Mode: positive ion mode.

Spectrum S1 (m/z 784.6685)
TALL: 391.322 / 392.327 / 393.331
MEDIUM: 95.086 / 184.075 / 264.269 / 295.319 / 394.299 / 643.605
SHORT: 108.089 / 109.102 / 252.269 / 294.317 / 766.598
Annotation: The ion is C46H90NO8+. tR 1430 s.

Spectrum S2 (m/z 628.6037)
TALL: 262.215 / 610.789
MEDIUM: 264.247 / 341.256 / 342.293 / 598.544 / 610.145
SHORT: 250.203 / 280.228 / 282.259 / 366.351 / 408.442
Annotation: The ion is C42H78NO2+. This scan alone may not settle the call. Much of the strong signal is not assigned to this ion. tR 1436 s.

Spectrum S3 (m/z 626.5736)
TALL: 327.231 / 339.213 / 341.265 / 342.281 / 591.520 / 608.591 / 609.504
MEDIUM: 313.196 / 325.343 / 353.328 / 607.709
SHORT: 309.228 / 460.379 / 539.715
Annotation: Tentative composition C38H76NO5+. This scan alone may not settle the call. tR 1447 s.

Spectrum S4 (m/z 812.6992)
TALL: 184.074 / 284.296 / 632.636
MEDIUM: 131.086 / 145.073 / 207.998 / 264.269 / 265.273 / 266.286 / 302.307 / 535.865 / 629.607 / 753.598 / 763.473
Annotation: Neutral losses: C6H12O6 to 632.636. By mass alone: 131.086 C10H11+. No confident formula. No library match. tR 1448 s.

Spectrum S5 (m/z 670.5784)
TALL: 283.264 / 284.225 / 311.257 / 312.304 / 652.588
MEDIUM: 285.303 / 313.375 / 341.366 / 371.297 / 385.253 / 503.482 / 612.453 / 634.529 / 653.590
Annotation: Tentative composition C43H76NO4+. This scan alone may not settle the call. tR 1450 s.

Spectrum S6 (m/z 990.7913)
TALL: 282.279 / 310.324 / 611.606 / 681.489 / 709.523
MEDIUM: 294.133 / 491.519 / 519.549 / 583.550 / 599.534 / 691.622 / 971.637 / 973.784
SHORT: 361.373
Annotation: Tentative composition C59H109NO8P+. This scan alone may not settle the call. tR 1455 s.

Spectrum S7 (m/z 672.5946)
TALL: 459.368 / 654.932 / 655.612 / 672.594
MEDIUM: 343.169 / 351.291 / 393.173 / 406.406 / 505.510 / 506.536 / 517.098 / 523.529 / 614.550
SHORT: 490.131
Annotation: Tentative composition C43H78NO4+. This scan alone may not settle the call. tR 1457 s.

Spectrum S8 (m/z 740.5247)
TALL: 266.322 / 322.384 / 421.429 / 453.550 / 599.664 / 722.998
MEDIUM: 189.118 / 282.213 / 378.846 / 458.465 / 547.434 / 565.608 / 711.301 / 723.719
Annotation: Tentative composition C41H75NO8P+. Much of the strong signal is not assigned to this ion. tR 1457 s.

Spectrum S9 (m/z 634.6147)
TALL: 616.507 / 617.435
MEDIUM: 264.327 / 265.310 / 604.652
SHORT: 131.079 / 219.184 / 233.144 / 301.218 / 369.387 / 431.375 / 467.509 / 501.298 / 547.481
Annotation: Tentative composition C41H80NO3+. This scan alone may not settle the call. Much of the strong signal is not assigned to this ion. tR 1460 s.

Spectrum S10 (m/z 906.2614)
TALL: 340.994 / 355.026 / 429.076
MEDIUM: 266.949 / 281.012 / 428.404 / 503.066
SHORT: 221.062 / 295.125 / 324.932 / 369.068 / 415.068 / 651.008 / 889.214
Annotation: Reads as siloxane background ion. This scan alone may not settle the call. tR 1461 s.

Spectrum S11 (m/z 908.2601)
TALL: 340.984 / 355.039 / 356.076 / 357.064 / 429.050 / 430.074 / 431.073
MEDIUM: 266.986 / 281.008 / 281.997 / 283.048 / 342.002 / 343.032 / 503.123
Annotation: Reads as siloxane background ion. This scan alone may not settle the call. tR 1461 s.

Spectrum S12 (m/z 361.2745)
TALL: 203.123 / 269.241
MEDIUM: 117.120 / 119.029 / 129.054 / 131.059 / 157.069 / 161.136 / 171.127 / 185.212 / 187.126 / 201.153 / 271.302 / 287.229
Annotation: The ion is C23H37O3+. This scan alone may not settle the call. Much of the strong signal is not assigned to this ion. tR 1466 s.

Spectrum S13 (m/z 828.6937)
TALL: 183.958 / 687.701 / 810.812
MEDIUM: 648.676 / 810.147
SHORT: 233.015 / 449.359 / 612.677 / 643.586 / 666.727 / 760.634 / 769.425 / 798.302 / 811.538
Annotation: Tentative composition C48H94NO9+. This scan alone may not settle the call. Much of the strong signal is not assigned to this ion. tR 1469 s.

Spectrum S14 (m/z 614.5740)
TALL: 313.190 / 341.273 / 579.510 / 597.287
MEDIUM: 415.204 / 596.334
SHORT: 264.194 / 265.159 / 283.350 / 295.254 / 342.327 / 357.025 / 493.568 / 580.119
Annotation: Tentative composition C37H76NO5+. This scan alone may not settle the call. Much of the strong signal is not assigned to this ion. tR 1470 s.

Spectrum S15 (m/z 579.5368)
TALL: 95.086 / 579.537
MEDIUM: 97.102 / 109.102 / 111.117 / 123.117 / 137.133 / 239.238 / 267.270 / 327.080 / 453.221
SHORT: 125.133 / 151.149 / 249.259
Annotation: Tentative composition C37H71O4+. tR 1470 s.
Peak assignments: 95.086 = C7H11+; 97.102 = C7H13+; 109.102 = C8H13+; 111.117 = C8H15+; 123.117 = C9H15+; 125.133 = C9H17+; 137.133 = C10H17+; 151.149 = C11H19+; 239.238 = C16H31O+; 249.259 = C18H33+; 267.270 = C18H35O+; 579.537 = precursor

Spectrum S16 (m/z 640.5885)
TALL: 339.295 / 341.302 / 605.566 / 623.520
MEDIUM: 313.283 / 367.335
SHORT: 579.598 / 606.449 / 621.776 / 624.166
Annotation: The ion is C39H78NO5+. This scan alone may not settle the call. Much of the strong signal is not assigned to this ion. tR 1472 s.

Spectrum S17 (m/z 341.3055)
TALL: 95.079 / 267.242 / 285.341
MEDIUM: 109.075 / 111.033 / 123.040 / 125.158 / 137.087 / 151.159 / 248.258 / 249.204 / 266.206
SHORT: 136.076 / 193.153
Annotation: Tentative composition C21H41O3+. This scan alone may not settle the call. Much of the strong signal is not assigned to this ion. tR 1473 s.

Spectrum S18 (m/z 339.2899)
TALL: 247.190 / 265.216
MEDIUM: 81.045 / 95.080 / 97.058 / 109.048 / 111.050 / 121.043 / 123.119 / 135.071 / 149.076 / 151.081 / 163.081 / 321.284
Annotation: The ion is C21H39O3+. This scan alone may not settle the call. Much of the strong signal is not assigned to this ion. tR 1475 s.

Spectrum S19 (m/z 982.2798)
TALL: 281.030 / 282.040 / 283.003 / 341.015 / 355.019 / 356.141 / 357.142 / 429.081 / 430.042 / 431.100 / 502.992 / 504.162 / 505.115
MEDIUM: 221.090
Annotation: Reads as siloxane background ion. This scan alone may not settle the call. tR 1492 s.

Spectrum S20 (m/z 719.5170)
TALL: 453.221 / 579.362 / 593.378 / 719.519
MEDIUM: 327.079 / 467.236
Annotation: Tentative composition C46H72O4P+. This scan alone may not settle the call. tR 1498 s.
Peak assignments: 327.079 = C18H16O4P+; 453.221 = C27H34O4P+; 467.236 = C28H36O4P+; 579.362 = C36H52O4P+; 593.378 = C37H54O4P+; 719.519 = precursor

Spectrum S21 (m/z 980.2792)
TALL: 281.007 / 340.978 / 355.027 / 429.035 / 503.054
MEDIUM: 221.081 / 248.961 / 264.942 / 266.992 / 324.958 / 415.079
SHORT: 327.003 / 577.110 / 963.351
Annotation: Reads as siloxane background ion. This scan alone may not settle the call. tR 1500 s.

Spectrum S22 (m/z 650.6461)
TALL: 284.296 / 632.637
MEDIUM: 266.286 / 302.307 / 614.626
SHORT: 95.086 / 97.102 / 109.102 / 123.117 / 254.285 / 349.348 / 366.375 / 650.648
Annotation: Tentatively the lipid Cer 42:1;O2 (C42H83NO3, [M+H]+). tR 1500 s.
Peak assignments: 266.286 = C18H36N+; 284.296 = C18H38NO+; 302.307 = C18H40NO2+; 614.626 = C42H80NO+; 632.637 = C42H82NO2+; 650.648 = precursor

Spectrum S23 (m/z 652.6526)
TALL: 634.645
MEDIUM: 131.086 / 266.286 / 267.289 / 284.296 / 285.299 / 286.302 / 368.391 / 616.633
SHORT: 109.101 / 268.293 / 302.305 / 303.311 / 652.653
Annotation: Tentative composition C42H84NO3+. The selected precursor is its M+2 isotope peak. tR 1504 s.

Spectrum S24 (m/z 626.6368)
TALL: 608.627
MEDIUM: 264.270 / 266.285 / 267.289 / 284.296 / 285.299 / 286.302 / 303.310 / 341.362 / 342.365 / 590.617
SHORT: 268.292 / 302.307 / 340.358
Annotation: Tentative composition C40H82NO3+. The selected precursor is its M+2 isotope peak. tR 1506 s.

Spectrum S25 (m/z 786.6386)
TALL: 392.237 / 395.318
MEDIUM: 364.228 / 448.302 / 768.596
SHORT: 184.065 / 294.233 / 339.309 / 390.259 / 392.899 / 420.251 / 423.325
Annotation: Tentative composition C45H89NO7P+. This scan alone may not settle the call. tR 1507 s.
Peak assignments: 392.237 = C22H35NO3P+; 395.318 = C24H43O4+

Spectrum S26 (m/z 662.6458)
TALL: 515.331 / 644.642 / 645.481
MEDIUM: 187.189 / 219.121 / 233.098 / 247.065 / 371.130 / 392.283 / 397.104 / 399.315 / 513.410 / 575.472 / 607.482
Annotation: Tentative composition C43H84NO3+. This scan alone may not settle the call. tR 1508 s.

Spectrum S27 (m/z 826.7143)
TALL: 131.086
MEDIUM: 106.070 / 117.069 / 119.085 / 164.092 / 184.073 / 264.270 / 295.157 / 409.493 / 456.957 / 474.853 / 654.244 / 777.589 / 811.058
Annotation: Tentative composition C49H96NO8+. This scan alone may not settle the call. tR 1508 s.
Peak assignments: 117.069 = C9H9+; 119.085 = C9H11+; 131.086 = C10H11+; 164.092 = C6H14NO4+; 184.073 = C9H12O4+•; 264.270 = C18H34N+

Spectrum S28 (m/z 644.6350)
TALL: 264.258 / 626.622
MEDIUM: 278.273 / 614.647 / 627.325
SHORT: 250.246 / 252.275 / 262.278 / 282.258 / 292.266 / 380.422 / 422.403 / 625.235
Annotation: The ion is C43H82NO2+. This scan alone may not settle the call. tR 1510 s.

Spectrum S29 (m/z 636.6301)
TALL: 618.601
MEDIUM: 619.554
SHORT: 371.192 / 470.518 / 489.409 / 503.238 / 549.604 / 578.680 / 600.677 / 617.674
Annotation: Tentative composition C41H82NO3+. Another ion of the same compound would help confirm this. Much of the strong signal is not assigned to this ion. tR 1511 s.

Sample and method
Source: Homo sapiens
Instrument: LTQ Orbitrap Velos
Material: cells
Strain: HEK293T-ACE2
Treatment: SARS-CoV-2 infection (USA-WA1/2020)
Data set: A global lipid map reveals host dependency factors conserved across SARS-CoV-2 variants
